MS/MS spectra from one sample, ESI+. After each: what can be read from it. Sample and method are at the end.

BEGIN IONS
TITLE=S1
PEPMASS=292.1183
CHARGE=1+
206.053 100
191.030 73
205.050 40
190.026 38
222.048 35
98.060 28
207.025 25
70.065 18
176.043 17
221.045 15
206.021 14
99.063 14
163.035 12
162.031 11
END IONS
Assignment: Ion formula probably C15H18NO5+. Some main peaks are unassigned, so the spectrum may be mixed. It comes off at 394 s.

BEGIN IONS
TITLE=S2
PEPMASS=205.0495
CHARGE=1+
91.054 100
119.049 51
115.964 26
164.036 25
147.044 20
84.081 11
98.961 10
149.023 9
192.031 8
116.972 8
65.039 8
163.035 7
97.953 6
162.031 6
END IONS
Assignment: Precursor loses C3H2O3 to 119.049. Fragments with one fitting formula: 91.054 C7H7+, 65.039 C5H5+. Often a marker: 91.054 (benzyl or tropylium); isomers are possible. Formula: undetermined. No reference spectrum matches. It comes off at 380 s.

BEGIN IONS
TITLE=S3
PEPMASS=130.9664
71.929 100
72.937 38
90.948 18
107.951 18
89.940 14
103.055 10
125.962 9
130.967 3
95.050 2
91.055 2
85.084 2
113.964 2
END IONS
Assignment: Reads as inorganic or metal-containing ion. Estimated probability 0.80. It comes off at 386 s.

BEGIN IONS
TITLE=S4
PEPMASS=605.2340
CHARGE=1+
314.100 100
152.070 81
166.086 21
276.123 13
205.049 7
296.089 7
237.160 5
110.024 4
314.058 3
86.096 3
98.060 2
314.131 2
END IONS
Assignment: Fragments with one fitting formula: 166.086 C9H12NO2+, 152.070 C8H10NO2+. Tentative formulas, best first: C29H37N2O12+ (95% of fragment height). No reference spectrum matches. It comes off at 393 s.

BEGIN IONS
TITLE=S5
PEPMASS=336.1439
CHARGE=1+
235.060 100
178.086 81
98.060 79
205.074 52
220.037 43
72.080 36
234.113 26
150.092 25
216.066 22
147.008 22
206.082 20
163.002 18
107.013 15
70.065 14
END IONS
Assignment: Ion formula probably C17H22NO6+. Estimated probability 0.59. It comes off at 391 s.
Peak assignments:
  235.060: C12H11O5+
  234.113: C13H16NO3+
  220.037: C11H8O5+•
  216.066: C12H10NO3+
  205.074: C11H11NO3+•
  178.086: C10H12NO2+
  150.092: C9H12NO+
  98.060: C5H8NO+
  72.080: C4H10N+
  70.065: C4H8N+

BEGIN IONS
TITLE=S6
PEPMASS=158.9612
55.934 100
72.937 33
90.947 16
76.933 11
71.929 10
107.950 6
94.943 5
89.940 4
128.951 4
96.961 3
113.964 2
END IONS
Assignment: Reads as inorganic or metal-containing ion. Estimated probability 0.80. It comes off at 389 s.

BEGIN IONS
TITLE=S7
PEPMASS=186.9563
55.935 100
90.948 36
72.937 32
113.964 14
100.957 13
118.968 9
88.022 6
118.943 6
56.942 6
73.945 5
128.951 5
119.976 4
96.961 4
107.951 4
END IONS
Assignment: Reads as inorganic or metal-containing ion. Estimated probability 0.80. It comes off at 378 s.

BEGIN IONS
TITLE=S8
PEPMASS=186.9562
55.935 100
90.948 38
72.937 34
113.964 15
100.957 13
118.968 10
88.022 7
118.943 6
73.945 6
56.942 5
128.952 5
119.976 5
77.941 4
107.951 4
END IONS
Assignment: Reads as inorganic or metal-containing ion. Estimated probability 0.80. It comes off at 388 s.

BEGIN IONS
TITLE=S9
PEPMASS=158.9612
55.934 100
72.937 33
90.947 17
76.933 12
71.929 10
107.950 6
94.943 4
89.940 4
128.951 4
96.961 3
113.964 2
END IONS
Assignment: Reads as inorganic or metal-containing ion. Estimated probability 0.80. It comes off at 378 s.

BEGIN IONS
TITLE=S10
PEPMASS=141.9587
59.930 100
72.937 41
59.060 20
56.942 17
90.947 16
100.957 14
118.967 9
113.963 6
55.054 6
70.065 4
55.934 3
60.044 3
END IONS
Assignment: Reads as inorganic or metal-containing ion. Estimated probability 0.80. It comes off at 394 s.

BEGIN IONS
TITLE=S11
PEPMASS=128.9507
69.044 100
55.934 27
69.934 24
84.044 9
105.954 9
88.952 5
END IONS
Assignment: Ion formula probably C2H3Cl2O2+. This spectrum alone may not be enough to confirm it. Some main peaks are unassigned, so the spectrum may be mixed. It comes off at 390 s.

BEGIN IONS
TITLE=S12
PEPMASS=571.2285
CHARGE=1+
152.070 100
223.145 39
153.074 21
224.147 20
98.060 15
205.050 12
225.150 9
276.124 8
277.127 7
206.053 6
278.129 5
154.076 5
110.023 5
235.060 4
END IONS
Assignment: Fragments with one fitting formula: 152.070 C8H10NO2+, 98.060 C5H8NO+. Formula: undetermined. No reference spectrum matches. It comes off at 384 s.

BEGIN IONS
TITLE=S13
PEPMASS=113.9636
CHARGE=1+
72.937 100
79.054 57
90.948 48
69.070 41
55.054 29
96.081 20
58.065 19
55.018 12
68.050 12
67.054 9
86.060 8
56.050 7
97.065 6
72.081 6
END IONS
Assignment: Reads as iron adduct ion (FeC2H4NO+). This scan alone may not settle the call. Estimated probability 0.95. It comes off at 389 s.

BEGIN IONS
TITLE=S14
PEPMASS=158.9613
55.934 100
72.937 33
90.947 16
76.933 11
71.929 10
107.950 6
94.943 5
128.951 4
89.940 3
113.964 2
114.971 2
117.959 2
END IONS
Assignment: Reads as inorganic or metal-containing ion. Estimated probability 0.80. It comes off at 394 s.

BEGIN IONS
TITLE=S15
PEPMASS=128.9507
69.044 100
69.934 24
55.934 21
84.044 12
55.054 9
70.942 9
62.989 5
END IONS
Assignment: Ion formula probably C2H3Cl2O2+. This spectrum alone may not be enough to confirm it. Some main peaks are unassigned, so the spectrum may be mixed. It comes off at 384 s.

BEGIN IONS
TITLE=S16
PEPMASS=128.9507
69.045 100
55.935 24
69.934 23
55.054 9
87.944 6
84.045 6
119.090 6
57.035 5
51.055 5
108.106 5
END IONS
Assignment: Ion formula probably C2H3Cl2O2+. This spectrum alone may not be enough to confirm it. Some main peaks are unassigned, so the spectrum may be mixed. It comes off at 394 s.

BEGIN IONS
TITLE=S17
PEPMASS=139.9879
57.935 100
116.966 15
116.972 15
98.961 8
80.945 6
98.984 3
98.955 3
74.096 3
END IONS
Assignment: Reads as inorganic or metal-containing ion. Estimated probability 0.80. It comes off at 380 s.

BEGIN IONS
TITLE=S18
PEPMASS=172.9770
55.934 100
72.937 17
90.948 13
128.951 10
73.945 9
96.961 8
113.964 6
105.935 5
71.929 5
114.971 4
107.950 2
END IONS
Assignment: Reads as inorganic or metal-containing ion. Estimated probability 0.80. It comes off at 388 s.

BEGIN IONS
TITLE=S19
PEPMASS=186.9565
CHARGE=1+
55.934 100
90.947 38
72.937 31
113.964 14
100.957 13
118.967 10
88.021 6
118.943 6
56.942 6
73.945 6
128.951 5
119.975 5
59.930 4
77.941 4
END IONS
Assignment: Reads as inorganic or metal-containing ion. Estimated probability 0.80. It comes off at 393 s.

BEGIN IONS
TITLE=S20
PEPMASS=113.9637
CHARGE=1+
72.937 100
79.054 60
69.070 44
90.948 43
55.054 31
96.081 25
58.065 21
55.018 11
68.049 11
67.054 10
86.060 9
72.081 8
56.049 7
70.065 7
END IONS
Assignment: Formula: undetermined. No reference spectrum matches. It comes off at 385 s.

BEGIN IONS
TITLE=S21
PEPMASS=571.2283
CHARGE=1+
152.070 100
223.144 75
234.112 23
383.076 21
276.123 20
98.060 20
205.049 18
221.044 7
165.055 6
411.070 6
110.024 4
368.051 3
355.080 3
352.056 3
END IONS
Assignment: Fragments with one fitting formula: 152.070 C8H10NO2+, 98.060 C5H8NO+. Tentative formulas, best first: C29H35N2O10+ (100% of fragment height). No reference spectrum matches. It comes off at 383 s.

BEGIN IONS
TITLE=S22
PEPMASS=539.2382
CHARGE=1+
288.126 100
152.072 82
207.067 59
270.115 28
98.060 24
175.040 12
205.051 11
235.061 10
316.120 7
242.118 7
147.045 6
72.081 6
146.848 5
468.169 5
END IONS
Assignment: Fragments with one fitting formula: 98.060 C5H8NO+, 72.081 C4H10N+. Formula: undetermined. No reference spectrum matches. It comes off at 394 s.

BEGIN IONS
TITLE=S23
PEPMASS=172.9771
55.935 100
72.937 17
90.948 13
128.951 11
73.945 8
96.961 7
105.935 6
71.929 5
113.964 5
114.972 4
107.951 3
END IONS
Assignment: Reads as inorganic or metal-containing ion. Estimated probability 0.80. It comes off at 378 s.

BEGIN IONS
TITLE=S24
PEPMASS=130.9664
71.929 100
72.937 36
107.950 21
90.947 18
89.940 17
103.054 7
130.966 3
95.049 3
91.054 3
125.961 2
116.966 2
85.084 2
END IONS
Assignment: Reads as inorganic or metal-containing ion. Estimated probability 0.80. It comes off at 395 s.

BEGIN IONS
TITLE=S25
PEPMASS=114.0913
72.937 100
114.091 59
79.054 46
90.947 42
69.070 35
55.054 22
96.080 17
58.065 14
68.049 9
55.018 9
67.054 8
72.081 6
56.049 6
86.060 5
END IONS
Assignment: C6H12NO+; most likely C6H11NO as [M+H]+. No structure assigned. It comes off at 386 s.

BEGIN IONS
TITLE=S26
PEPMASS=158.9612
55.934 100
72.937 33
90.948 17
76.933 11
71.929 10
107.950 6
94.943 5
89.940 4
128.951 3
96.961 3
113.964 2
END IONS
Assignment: Reads as inorganic or metal-containing ion. Estimated probability 0.80. It comes off at 385 s.

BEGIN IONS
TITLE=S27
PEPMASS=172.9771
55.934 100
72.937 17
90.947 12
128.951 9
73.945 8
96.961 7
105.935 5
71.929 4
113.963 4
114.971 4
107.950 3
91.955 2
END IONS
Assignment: Reads as inorganic or metal-containing ion. Estimated probability 0.80. It comes off at 391 s.

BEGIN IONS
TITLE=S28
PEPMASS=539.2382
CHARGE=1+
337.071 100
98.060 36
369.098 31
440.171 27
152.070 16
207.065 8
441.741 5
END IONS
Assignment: Fragments with one fitting formula: 152.070 C8H10NO2+, 98.060 C5H8NO+. Formula: undetermined. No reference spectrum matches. It comes off at 378 s.

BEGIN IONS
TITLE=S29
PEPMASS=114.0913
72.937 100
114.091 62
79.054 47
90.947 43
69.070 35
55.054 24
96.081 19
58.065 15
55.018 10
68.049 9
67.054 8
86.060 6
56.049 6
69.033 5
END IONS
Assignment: C6H12NO+; most likely C6H11NO as [M+H]+. No structure assigned. Estimated probability 0.79. It comes off at 378 s.
Peak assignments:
  114.091: precursor
  96.081: C6H10N+ (H2O lost)
  86.060: C4H8NO+ (C2H4 lost)
  79.054: C6H7+ (H2O + NH3 lost)
  69.070: C5H9+ (CH3NO lost)
  69.033: C4H5O+ (C2H7N lost)
  68.049: C4H6N+ (C2H6O lost)
  67.054: C5H7+ (CH5NO lost)
  58.065: C3H8N+ (C3H4O lost)
  56.049: C3H6N+ (C3H6O lost)
  55.054: C4H7+ (C2H5NO lost)
  55.018: C3H3O+ (C3H9N lost)
Ranked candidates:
  Caprolactam, OC1=NCCCCC1 as [M+H]+ 12%
  Aminocaproic acid, NCCCCCC(=O)O as [M+H-H2O]+ 4%
  Leucine, CC(C)CC(N)C(=O)O as [M+H-H2O]+ 4%
  3-iminohexan-2-one, CCCC(=N)C(C)=O as [M+H]+ 3%
  something else 77%

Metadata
Species: Piper
Acquired on: Orbitrap ID-X
Study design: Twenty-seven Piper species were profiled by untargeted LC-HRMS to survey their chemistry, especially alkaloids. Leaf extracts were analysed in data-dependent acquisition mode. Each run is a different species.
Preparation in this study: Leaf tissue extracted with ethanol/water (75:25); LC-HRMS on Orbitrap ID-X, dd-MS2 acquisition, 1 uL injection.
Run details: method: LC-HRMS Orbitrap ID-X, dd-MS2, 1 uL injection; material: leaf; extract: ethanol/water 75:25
Dataset: Piper Plants LC-HRMS Screening
